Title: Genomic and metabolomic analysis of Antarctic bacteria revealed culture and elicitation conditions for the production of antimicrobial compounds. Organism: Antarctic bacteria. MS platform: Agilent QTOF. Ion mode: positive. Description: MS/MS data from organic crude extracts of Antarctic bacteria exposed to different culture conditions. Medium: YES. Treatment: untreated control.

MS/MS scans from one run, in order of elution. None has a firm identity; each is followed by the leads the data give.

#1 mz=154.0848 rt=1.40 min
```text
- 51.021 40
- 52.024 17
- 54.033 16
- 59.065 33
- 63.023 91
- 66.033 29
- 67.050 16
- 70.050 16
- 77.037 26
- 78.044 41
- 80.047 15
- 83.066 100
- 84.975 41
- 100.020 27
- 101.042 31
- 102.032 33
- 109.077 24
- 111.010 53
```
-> Tentative composition C8H12NO2+. Much of the strong signal is not assigned to this ion.

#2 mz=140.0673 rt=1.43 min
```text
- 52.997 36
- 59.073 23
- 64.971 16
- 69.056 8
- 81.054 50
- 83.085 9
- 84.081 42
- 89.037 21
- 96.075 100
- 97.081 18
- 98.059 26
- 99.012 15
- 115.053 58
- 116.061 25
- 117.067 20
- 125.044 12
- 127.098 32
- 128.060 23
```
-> Tentative composition C5H11NNaO2+. This scan alone may not settle the call.

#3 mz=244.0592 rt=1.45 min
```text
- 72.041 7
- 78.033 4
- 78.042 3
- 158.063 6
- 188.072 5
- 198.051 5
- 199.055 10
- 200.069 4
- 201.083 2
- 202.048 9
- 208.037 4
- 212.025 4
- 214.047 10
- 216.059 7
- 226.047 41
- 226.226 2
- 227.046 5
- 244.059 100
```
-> C13H10NO4+; most likely C13H9NO4 as [M+H]+. No structure assigned. This scan alone may not settle the call. Confidence 0.77.
Peak formulas, by exact mass: m/z 78.033 C5H4N+ | m/z 188.072 C11H10NO2+ loss of C2O2 | m/z 200.069 C12H10NO2+ loss of CO2 | m/z 202.048 C11H8NO3+ loss of C2H2O | m/z 226.047 C13H8NO3+ loss of H2O | m/z 244.059 C13H10NO4+ precursor

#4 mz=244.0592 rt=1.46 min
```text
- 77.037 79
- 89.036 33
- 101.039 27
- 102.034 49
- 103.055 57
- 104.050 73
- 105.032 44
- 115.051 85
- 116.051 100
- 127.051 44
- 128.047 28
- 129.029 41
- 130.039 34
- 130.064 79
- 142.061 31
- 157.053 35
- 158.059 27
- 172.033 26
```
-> Tentative composition C13H10NO4+. This scan alone may not settle the call.

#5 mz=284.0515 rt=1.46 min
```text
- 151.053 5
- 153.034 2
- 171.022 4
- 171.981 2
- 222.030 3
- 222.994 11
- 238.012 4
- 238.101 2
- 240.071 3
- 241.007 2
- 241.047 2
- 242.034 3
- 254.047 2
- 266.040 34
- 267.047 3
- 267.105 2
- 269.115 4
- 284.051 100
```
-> Tentatively Oxolinic acid, CCn1cc(C(=O)O)c(=O)c2cc3c(cc21)OCO3 or a related isomer (C13H11NO5, [M+Na]+). Confidence 0.60.
Ranked candidates for C13H11NO5 [M+Na]+: Oxolinic acid, CCn1cc(C(=O)O)c(=O)c2cc3c(cc21)OCO3 (39%) | something else (61%)
Peak formulas, by exact mass: m/z 151.053 C12H7+ | m/z 241.047 C12H10NaO4+ loss of HNCO | m/z 266.040 C13H9NNaO4+ loss of H2O | m/z 284.051 C13H11NNaO5+ precursor

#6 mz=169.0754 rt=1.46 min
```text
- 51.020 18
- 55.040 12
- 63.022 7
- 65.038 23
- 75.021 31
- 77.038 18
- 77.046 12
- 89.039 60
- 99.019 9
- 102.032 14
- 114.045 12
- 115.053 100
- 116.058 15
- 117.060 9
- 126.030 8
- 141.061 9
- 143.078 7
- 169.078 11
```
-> Tentatively Norharman, c1ccc2c(c1)[nH]c1cnccc12 or a related isomer (C11H8N2, [M+H]+). Confidence 0.62.
Peak formulas, by exact mass: m/z 63.022 C5H3+ | m/z 65.038 C5H5+ | m/z 77.038 C6H5+ loss of C5H4N2 | m/z 89.039 C7H5+ loss of C4H4N2 | m/z 102.032 C7H4N+ loss of C4H5N | m/z 115.053 C9H7+ loss of C2H2N2

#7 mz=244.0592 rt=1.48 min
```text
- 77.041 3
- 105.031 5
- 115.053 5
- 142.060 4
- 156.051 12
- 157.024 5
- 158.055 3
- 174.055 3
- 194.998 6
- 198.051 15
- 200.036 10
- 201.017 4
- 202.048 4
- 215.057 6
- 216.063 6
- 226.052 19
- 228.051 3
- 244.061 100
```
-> Tentative composition C13H10NO4+.

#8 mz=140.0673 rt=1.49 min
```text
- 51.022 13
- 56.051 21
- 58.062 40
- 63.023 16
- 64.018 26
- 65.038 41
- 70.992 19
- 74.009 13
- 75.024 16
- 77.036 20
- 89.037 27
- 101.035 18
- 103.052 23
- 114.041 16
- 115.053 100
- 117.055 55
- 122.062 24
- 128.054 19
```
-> The ion is C5H11NNaO2+. This ion alone may not settle the call. Much of the strong signal is not assigned to this ion.

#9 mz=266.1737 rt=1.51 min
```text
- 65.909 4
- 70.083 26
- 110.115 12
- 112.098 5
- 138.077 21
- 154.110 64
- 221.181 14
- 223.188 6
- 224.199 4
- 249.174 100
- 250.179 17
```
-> Tentative composition C15H24NO3+.

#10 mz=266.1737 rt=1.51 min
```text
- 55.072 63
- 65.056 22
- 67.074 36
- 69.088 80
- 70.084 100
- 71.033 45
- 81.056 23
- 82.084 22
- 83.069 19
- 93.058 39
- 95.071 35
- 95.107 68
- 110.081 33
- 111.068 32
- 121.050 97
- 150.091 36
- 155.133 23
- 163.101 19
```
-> Tentative composition C15H24NO3+. Much of the strong signal is not assigned to this ion.

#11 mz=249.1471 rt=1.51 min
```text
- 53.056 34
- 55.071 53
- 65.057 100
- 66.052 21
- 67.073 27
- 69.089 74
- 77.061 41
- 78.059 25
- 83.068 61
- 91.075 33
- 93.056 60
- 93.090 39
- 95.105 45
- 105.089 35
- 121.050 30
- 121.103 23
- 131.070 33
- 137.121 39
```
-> Tentative composition C15H21O3+. This ion alone may not settle the call. Much of the strong signal is not assigned to this ion.

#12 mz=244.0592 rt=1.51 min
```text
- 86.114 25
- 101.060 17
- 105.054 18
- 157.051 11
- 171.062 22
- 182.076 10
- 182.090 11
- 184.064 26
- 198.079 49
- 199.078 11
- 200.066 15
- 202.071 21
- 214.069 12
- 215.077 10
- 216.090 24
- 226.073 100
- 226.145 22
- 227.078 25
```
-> Tentative composition C13H10NO4+. This scan alone may not settle the call.

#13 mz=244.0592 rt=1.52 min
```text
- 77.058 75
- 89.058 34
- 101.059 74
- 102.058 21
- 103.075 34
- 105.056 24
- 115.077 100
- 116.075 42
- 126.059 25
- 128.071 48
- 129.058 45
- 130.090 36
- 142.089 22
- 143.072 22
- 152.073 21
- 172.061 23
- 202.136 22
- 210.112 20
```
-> Tentative composition C13H10NO4+. This scan alone may not settle the call. Much of the strong signal is not assigned to this ion.

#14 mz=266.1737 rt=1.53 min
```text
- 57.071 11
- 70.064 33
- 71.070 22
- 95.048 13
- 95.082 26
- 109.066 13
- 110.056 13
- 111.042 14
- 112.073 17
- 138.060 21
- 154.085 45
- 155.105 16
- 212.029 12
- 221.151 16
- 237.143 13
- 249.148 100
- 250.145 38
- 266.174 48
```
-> Tentative composition C15H24NO3+. Confidence 0.81.
Peak formulas, by exact mass: m/z 57.071 C4H9+ | m/z 70.064 C4H8N+ | m/z 95.048 C6H7O+ | m/z 109.066 C7H9O+ | m/z 111.042 C6H7O2+ | m/z 154.085 C8H12NO2+ | m/z 155.105 C9H15O2+ | m/z 221.151 C14H21O2+ loss of CH3NO | m/z 249.148 C15H21O3+ loss of NH3 | m/z 250.145 C14H20NO3+ loss of CH4 | m/z 266.174 C15H24NO3+ precursor

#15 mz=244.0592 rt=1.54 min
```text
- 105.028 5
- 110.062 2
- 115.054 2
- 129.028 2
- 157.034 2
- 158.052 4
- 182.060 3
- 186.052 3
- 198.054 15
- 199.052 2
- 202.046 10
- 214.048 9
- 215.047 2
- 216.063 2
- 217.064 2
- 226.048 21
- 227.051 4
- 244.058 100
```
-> Tentative composition C13H10NO4+. Confidence 0.80.
Peak formulas, by exact mass: m/z 115.054 C9H7+ | m/z 182.060 C12H8NO+ loss of CH2O3 | m/z 198.054 C12H8NO2+ loss of CH2O2 | m/z 214.048 C12H8NO3+ loss of CH2O | m/z 216.063 C12H10NO3+ loss of CO | m/z 226.048 C13H8NO3+ loss of H2O | m/z 244.058 C13H10NO4+ precursor

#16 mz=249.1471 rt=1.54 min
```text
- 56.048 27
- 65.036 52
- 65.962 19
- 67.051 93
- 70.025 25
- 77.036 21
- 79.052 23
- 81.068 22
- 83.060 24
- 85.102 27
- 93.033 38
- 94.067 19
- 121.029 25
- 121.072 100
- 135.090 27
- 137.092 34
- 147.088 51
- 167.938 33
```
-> Tentative composition C15H21O3+. This ion alone may not settle the call. Much of the strong signal is not assigned to this ion.

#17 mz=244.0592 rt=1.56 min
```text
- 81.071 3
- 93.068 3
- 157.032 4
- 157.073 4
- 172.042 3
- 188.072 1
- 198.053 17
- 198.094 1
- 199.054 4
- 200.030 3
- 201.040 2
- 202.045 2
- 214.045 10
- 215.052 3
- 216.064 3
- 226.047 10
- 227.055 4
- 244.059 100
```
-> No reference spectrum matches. Formula candidates: C6H15NO7P+ (63% of fragment height). Losses from the precursor: CO to 216.064, CH2O2 to 198.053. By mass alone: 81.071 C6H9+.

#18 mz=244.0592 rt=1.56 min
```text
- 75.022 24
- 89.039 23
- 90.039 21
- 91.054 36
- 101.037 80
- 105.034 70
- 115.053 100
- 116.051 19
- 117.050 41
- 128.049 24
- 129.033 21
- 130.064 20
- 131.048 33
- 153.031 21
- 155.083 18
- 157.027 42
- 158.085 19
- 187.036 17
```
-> Tentative composition C13H10NO4+. Confidence 0.61.
Ranked candidates for C13H9NO4 [M+H]+: 4-Nitrophenyl benzoate, O=C(Oc1ccc([N+](=O)[O-])cc1)c1ccccc1 (14%) | 1-(3H-dioxol-5-yl)-3-phenylpyrrole-2,5-dione, O=C1C=C(c2ccccc2)C(=O)N1C1=CCOO1 (6%) | Cc1cc2cccc(-c3cc(C(=O)O)on3)c2o1 (3%) | something else (77%)
Peak formulas, by exact mass: m/z 89.039 C7H5+ | m/z 91.054 C7H7+ | m/z 101.037 C8H5+ | m/z 105.034 C7H5O+ | m/z 115.053 C9H7+ | m/z 128.049 C9H6N+ | m/z 129.033 C9H5O+ | m/z 130.064 C9H8N+ | m/z 131.048 C9H7O+

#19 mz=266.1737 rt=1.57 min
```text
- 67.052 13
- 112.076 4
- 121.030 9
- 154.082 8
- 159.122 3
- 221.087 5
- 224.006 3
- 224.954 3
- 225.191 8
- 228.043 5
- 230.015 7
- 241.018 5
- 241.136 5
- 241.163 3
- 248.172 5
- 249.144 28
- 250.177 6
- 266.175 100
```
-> Tentative composition C15H24NO3+. This scan alone may not settle the call.

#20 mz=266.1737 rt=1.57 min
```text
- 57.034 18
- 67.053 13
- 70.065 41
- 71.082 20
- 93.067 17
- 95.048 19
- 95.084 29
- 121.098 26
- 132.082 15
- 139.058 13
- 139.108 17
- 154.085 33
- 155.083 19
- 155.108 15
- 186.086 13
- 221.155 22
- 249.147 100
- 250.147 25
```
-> Tentative composition C15H24NO3+.

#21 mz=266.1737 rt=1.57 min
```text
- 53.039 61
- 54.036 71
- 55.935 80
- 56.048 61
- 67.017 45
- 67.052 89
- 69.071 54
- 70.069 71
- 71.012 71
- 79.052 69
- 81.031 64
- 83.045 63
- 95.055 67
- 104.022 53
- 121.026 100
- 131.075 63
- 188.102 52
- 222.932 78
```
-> Tentative composition C15H24NO3+. Much of the strong signal is not assigned to this ion.

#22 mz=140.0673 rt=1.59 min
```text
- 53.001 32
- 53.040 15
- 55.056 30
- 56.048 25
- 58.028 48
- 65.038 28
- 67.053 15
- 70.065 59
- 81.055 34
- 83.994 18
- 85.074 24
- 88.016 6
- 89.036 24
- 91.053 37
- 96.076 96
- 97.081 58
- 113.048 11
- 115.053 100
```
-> Tentative composition C5H11NNaO2+. This scan alone may not settle the call.

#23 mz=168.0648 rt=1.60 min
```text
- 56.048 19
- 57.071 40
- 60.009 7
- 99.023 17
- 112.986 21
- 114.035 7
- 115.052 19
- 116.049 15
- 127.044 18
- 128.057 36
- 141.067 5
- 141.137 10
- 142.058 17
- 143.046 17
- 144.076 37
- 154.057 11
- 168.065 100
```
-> The ion is C8H10NO3+. This scan alone may not settle the call.

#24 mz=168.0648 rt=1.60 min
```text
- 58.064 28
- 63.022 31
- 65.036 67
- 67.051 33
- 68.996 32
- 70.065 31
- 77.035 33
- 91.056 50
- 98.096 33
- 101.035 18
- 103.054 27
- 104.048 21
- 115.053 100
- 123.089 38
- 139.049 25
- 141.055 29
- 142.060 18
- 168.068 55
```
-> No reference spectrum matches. No formula scored well. Losses from the precursor: HCN to 141.055. By mass alone: 70.065 C4H8N+, 58.064 C3H8N+. Possible markers: 70.065 (proline immonium).

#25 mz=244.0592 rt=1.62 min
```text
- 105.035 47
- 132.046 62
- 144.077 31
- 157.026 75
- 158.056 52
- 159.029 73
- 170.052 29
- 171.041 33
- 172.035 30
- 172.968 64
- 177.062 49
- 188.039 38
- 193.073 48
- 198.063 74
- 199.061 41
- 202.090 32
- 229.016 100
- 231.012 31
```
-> Tentative composition C13H10NO4+. This scan alone may not settle the call. Much of the strong signal is not assigned to this ion.
